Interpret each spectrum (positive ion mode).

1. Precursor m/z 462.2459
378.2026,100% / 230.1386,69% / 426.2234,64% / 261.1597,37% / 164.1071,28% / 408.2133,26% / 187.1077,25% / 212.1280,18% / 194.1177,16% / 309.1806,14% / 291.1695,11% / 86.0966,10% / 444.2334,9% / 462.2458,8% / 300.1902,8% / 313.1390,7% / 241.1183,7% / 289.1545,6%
Tentative composition C20H36N3O9+. Estimated probability 0.67. It comes off at 0.8 min.
Annotated peaks: m/z 86.0966 C5H12N+; m/z 164.1071 C10H14NO+; m/z 187.1077 C8H15N2O3+; m/z 194.1177 C11H16NO2+; m/z 212.1280 C11H18NO3+; m/z 230.1386 C11H20NO4+; m/z 241.1183 C11H17N2O4+; m/z 300.1902 C14H26N3O4+; m/z 309.1806 C16H25N2O4+; m/z 313.1390 C14H21N2O6+; m/z 378.2026 C19H28N3O5+ (CH8O4 lost); m/z 408.2133 C20H30N3O6+ (3 H2O lost); m/z 426.2234 C20H32N3O7+ (2 H2O lost); m/z 444.2334 C20H34N3O8+ (H2O lost); m/z 462.2458 C20H36N3O9+ precursor
Chance of each structure for C20H35N3O9 [M+H]+: 6% CC(C)CC(NCC(=O)C(O)C(O)C(O)CO)C(=O)N1CCCC1C(=O)NC(C)C(=O)O (in silico); 5% CCC(C)C(NCC(=O)C(O)C(O)C(O)CO)C(=O)N1CCCC1C(=O)NC(C)C(=O)O (in silico); 89% other

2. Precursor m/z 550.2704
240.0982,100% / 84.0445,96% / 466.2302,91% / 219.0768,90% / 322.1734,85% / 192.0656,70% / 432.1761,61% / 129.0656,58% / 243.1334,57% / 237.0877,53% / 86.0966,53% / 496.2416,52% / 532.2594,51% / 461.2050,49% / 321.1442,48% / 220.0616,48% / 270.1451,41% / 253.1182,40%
Mass differences fit H2O to 532.2594, 3 H2O to 496.2416. By mass alone: 129.0656 C5H9N2O2+, 86.0966 C5H12N+, 84.0445 C4H6NO+. Often a marker: 86.0966 (leucine or isoleucine immonium), 84.0445 (glutamate or glutamine fragment); isomers are possible. No formula scored well. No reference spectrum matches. It comes off at 0.9 min.

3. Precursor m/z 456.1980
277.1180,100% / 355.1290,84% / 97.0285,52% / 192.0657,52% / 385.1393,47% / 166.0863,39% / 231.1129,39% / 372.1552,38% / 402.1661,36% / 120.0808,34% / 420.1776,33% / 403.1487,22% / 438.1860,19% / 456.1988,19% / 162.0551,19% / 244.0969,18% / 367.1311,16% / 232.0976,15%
Likely metal adduct ion. Estimated probability 0.50. It comes off at 0.9 min.

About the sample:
Sample origin: Zea mays, Bacillus subtilis
Mass spectrometer: Q-Exactive
Preparation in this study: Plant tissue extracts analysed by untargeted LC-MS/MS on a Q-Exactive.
Sample metadata: time: time point T2; material: seed
Project: Corn Time Laps II
